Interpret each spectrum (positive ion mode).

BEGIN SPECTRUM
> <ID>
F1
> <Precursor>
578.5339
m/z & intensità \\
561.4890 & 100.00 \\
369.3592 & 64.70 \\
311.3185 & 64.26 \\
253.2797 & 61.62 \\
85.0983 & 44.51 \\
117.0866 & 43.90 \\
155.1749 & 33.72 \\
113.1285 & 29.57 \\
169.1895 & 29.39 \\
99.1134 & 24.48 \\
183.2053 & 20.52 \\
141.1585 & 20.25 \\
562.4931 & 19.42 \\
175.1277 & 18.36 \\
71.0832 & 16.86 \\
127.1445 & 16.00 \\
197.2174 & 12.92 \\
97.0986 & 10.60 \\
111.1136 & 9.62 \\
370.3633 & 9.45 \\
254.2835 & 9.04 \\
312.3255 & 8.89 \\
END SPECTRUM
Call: Best ion formula, uncertain: C33H72NO6+. This scan alone may not settle the call. Some main peaks are unassigned, so the spectrum may be mixed. Eluted at 18.2 min.

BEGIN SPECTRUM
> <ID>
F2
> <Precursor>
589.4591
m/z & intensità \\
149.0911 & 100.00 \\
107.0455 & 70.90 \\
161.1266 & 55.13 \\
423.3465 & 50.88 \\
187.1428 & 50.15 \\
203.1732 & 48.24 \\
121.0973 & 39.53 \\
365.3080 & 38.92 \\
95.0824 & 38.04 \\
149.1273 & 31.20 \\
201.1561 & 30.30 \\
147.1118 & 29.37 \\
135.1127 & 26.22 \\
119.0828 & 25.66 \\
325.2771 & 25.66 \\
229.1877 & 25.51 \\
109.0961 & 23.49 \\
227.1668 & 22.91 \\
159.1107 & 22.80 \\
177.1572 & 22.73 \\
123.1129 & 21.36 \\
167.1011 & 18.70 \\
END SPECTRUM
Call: Best ion formula, uncertain: C35H61N2O5+. Eluted at 18.2 min.

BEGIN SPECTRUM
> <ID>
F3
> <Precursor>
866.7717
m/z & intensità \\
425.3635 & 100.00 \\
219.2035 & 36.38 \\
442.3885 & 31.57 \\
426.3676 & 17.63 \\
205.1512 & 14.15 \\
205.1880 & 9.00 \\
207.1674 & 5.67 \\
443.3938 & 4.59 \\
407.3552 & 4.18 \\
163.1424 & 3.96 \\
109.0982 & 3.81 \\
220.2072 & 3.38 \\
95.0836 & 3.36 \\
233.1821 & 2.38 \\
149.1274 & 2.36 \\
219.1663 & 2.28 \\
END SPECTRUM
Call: Best ion formula, uncertain: C60H100NO2+. Another ion of the same compound would help confirm this. Eluted at 18.2 min.

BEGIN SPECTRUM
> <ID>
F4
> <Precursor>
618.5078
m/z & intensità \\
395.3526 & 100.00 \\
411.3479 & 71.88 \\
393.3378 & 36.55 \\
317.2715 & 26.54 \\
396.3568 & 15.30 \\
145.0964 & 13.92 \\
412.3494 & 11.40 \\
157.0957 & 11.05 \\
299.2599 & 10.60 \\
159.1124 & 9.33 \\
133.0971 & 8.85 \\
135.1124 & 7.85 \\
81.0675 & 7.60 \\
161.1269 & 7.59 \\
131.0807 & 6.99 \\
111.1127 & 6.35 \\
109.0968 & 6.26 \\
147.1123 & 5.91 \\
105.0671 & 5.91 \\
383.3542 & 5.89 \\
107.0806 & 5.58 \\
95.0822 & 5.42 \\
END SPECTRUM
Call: Best ion formula, uncertain: C38H68NO5+. This scan alone may not settle the call. Eluted at 18.2 min.

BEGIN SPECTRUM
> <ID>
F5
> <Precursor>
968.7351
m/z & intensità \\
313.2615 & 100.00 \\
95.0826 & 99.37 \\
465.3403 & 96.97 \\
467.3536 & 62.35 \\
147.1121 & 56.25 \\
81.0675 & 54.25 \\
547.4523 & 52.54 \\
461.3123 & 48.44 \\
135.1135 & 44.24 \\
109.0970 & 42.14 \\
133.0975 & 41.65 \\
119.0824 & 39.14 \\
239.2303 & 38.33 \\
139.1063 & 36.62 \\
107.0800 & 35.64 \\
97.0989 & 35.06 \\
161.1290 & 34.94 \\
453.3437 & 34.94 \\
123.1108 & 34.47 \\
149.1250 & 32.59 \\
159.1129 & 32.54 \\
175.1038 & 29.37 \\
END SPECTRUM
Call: Best ion formula, uncertain: C55H102NO12+. This scan alone may not settle the call. Some main peaks are unassigned, so the spectrum may be mixed. Eluted at 18.2 min.

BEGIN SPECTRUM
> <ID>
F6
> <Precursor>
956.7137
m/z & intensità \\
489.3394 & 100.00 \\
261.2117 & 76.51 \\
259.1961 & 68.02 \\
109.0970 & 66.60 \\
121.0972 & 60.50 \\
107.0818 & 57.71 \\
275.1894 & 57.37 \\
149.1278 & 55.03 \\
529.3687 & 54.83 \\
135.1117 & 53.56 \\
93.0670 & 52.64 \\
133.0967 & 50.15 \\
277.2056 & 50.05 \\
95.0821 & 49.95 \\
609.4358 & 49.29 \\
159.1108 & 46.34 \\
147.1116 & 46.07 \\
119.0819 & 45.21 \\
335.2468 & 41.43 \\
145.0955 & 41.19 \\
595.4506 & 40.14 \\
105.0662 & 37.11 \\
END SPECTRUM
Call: Low-mass fragments fit 145.0955 C6H13N2O2+. No formula scored well. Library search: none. Eluted at 18.3 min.

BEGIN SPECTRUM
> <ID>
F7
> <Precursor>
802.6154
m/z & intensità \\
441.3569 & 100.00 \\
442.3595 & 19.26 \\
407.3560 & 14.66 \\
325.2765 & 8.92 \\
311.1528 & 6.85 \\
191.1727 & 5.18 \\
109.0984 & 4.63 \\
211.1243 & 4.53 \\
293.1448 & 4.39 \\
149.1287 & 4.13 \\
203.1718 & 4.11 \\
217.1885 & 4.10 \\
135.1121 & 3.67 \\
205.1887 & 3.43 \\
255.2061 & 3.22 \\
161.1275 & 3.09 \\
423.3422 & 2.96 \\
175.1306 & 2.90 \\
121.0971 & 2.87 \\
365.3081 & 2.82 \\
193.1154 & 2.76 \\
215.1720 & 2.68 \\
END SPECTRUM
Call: Best ion formula, uncertain: C48H84NO8+. This scan alone may not settle the call. Eluted at 18.3 min.

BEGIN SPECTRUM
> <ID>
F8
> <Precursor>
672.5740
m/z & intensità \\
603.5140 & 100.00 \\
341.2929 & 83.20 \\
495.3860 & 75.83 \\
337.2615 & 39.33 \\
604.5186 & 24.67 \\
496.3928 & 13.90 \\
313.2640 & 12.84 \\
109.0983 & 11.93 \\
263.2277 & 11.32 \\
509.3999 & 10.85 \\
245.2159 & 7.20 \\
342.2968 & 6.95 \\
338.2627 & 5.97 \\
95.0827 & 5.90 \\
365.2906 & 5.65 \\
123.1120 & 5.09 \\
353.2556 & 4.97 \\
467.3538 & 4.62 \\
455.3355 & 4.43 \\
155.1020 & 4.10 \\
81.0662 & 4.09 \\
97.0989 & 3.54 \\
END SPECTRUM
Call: The ion is C39H78NO7+. This scan alone may not settle the call. Eluted at 18.3 min.

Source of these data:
Source: Euphorbia cyparissias
Mass spectrometer: Maxis II q-TOF
Study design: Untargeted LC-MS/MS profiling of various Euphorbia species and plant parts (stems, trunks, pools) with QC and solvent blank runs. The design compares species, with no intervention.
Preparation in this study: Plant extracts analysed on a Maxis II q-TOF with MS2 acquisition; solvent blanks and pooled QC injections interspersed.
Title: Various plant parts
Keywords: Euphorbia, LC-MS
